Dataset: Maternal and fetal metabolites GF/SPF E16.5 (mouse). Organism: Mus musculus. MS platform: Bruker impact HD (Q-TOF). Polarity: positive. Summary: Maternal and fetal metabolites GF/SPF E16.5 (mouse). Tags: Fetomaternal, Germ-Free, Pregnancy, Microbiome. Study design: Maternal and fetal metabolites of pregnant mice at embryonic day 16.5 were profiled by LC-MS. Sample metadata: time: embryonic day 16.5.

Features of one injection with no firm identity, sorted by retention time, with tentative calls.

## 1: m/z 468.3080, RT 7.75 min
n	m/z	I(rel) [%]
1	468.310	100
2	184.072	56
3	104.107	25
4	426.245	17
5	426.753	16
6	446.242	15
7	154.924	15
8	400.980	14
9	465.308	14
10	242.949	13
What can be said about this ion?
Best ion formula, uncertain: C22H47NO7P+. Some main peaks are unassigned, so the spectrum may be mixed.

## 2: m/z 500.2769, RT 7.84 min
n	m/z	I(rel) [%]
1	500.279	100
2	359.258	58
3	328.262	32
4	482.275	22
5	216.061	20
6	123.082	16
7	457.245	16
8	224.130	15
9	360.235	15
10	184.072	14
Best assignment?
Best ion formula, uncertain: C25H43NO7P+. This scan alone may not settle the call.

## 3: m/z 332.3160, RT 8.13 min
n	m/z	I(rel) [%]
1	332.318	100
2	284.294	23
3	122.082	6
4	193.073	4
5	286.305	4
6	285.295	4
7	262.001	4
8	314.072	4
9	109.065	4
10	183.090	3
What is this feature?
The ion is C19H42NO3+. This scan alone may not settle the call.

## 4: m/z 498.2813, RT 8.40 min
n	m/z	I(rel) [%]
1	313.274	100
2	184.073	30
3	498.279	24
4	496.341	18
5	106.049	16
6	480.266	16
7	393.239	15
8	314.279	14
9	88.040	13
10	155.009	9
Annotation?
A weak lead: LPS 16:0, C22H44NO9P, [M+H]+. (p = 0.67).
Peak assignments: 88.040: C3H6NO2+ | 106.049: C3H8NO3+ | 184.073: C9H12O4+• | 313.274: C19H37O3+ | 498.279: precursor

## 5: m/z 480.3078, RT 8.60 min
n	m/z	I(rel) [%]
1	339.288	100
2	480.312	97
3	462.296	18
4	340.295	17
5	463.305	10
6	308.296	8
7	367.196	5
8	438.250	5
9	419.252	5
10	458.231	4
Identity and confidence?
The ion is C23H47NO7P+.

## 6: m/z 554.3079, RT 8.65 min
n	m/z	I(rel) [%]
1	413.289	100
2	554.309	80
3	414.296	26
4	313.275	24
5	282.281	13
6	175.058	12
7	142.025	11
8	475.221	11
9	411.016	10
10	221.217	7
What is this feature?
The ion is C25H49NO10P+. This scan alone may not settle the call.

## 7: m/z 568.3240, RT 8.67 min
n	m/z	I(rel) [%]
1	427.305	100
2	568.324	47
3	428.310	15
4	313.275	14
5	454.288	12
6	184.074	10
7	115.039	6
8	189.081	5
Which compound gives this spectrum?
Best ion formula, uncertain: C26H51NO10P+.

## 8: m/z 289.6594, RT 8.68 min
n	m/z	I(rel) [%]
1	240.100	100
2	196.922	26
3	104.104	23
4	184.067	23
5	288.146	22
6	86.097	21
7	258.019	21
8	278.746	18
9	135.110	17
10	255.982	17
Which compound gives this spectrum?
No formula scored well. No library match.

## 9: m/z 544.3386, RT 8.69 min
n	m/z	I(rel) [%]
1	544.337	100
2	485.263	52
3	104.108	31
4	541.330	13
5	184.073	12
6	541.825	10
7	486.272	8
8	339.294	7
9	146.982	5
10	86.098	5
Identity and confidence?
The ion is C26H52NNaO7P+.

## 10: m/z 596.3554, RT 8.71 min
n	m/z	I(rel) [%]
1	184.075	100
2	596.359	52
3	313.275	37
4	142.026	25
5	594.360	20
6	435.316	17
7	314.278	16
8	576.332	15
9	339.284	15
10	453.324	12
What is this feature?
Best ion formula, uncertain: C28H55NO10P+.

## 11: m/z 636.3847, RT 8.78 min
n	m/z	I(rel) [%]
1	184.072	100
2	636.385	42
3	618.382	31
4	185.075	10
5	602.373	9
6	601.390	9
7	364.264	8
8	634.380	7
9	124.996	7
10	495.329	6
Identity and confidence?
Best ion formula, uncertain: C31H59NO10P+. This scan alone may not settle the call.

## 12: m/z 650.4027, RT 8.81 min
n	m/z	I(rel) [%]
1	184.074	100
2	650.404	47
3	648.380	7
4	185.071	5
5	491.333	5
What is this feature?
Best ion formula, uncertain: C32H61NO10P+. Likely class: Glycerophospholipids. (p = 0.64).
Peak assignments: 184.074: C5H15NO4P+ | 650.404: precursor

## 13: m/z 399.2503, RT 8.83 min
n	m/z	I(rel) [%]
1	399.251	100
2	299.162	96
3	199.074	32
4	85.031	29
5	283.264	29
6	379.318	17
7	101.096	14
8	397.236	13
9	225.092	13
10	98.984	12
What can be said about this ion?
Tentatively Tri(butoxyethyl)phosphate, CCCCOCCOP(=O)(OCCOCCCC)OCCOCCCC (C18H39O7P, [M+H]+). Likely class: Organic phosphoric acids and derivatives. (p = 0.50).
Possible structures for C18H39O7P [M+H]+ (probability): Tri(butoxyethyl)phosphate, CCCCOCCOP(=O)(OCCOCCCC)OCCOCCCC 67% | tris[1-(2-methylpropoxy)ethyl] phosphate, CC(C)COC(C)OP(=O)(OC(C)OCC(C)C)OC(C)OCC(C)C 8% | other 25%
Peak assignments: 98.984: H4O4P+ | 101.096: C6H13O+ | 199.074: C6H16O5P+ | 299.162: C12H28O6P+ | 399.251: precursor

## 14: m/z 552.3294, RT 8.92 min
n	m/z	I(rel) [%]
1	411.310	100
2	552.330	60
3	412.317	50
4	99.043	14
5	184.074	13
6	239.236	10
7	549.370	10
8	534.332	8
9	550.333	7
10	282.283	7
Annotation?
Best ion formula, uncertain: C26H51NO9P+.

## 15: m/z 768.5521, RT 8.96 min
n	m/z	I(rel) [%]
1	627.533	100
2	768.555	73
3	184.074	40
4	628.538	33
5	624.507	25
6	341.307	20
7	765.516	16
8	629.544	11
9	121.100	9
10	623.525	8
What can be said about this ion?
Best ion formula, uncertain: C43H79NO8P+.

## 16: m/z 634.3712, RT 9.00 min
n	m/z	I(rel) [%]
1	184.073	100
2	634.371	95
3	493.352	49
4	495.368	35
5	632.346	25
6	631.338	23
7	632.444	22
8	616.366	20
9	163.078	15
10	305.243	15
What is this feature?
Precursor loses C2H8NO4P to 493.352. No formula scored well. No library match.

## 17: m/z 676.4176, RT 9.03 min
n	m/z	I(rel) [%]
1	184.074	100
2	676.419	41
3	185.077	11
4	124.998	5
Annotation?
Likely the lipid PC 26:3;O2 (C34H62NO10P, [M+H]+). (p = 0.82).
Peak assignments: 184.074: C5H15NO4P+ | 676.419: precursor

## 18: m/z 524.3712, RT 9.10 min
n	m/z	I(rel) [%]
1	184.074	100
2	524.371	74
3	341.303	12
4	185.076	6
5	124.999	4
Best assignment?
The ion is C26H55NO7P+. This scan alone may not settle the call. (p = 0.96).
Peak assignments: 184.074: C5H15NO4P+ | 524.371: precursor

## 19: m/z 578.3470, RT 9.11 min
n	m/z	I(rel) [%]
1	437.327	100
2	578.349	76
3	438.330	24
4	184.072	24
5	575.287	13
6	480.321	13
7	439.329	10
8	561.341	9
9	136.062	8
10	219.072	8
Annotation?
Best ion formula, uncertain: C28H53NO9P+. (p = 0.58).
Peak assignments: 437.327: C26H45O5+ | 578.349: precursor

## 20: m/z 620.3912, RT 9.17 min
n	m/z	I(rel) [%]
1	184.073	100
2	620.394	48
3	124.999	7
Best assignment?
Best ion formula, uncertain: C31H59NO9P+.
Peak assignments: 124.999: C2H6O4P+ | 184.073: C5H15NO4P+ | 620.394: precursor

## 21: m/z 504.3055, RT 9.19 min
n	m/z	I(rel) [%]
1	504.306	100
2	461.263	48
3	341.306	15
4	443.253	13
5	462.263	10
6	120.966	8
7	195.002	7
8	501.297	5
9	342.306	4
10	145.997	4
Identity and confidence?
The ion is C23H48NNaO7P+.

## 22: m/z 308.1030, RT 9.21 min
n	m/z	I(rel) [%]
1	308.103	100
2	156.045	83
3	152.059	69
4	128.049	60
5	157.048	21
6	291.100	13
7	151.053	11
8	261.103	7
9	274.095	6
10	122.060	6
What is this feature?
Tentatively Toluidine red, Cc1ccc(N=Nc2c(O)ccc3ccccc23)c([N+](=O)[O-])c1 (C17H13N3O3, [M+H]+). Likely class: Naphthalenes. (p = 0.70).
Possible structures for C17H13N3O3 [M+H]+ (probability): Toluidine red, Cc1ccc(N=Nc2c(O)ccc3ccccc23)c([N+](=O)[O-])c1 70% | 1-[(2-methyl-4-nitrophenyl)diazenyl]naphthalen-2-ol, Cc1cc([N+](=O)[O-])ccc1N=Nc1c(O)ccc2ccccc12 4% | 1-[(3-methyl-4-nitrophenyl)diazenyl]naphthalen-2-ol, Cc1cc(N=Nc2c(O)ccc3ccccc23)ccc1[N+](=O)[O-] 4% | 1-[(4-methyl-3-nitrophenyl)diazenyl]naphthalen-2-ol, Cc1ccc(N=Nc2c(O)ccc3ccccc23)cc1[N+](=O)[O-] 3% | other 19%
Peak assignments: 122.060: C7H8NO+ | 152.059: C7H8N2O2+• | 156.045: C10H6NO+ | 308.103: precursor

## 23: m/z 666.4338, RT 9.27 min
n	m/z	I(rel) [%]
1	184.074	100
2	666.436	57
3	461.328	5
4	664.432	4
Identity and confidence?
Ion C33H65NO10P+, likely [M+H]+ of C33H64NO10P; structure open. Likely class: Glycerophospholipids. (p = 0.87).
Peak assignments: 184.074: C5H15NO4P+ | 666.436: precursor

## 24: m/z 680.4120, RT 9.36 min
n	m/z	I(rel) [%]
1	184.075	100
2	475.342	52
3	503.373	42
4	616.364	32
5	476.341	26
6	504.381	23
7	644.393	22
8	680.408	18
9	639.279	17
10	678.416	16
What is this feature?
Precursor loses 2 H2O to 644.393, C6H8O6 to 504.381. No formula scored well. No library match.

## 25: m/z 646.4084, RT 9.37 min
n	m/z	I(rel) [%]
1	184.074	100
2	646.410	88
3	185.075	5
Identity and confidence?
Best ion formula, uncertain: C33H61NO9P+.
Peak assignments: 184.074: C5H15NO4P+ | 646.410: precursor

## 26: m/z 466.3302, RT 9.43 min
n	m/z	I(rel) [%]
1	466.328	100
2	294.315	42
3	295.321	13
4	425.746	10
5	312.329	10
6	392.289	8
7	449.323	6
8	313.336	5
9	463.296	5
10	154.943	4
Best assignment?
Best ion formula, uncertain: C23H49NO6P+.

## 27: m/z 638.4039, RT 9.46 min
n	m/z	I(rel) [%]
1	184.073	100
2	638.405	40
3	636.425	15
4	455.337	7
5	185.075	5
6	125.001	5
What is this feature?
A weak lead: PC 23:1;O2, C31H60NO10P, [M+H]+. (p = 0.84).
Peak assignments: 125.001: C2H6O4P+ | 184.073: C5H15NO4P+ | 455.337: C26H47O6+ | 638.405: precursor

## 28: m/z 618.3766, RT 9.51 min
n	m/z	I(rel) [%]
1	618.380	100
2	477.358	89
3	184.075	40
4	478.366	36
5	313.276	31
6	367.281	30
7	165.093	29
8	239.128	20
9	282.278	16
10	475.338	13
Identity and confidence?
Precursor loses C2H8NO4P to 477.358. No formula scored well. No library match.

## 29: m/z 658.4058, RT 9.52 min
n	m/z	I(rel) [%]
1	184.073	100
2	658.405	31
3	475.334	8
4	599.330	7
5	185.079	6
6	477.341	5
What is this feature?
Best ion formula, uncertain: C32H62NNaO9P+. (p = 0.56)

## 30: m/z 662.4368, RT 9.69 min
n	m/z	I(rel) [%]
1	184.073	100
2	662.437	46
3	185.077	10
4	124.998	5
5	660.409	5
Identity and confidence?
Best ion formula, uncertain: C34H65NO9P+. This scan alone may not settle the call. (p = 0.64).
Peak assignments: 184.073: C5H15NO4P+ | 662.437: precursor
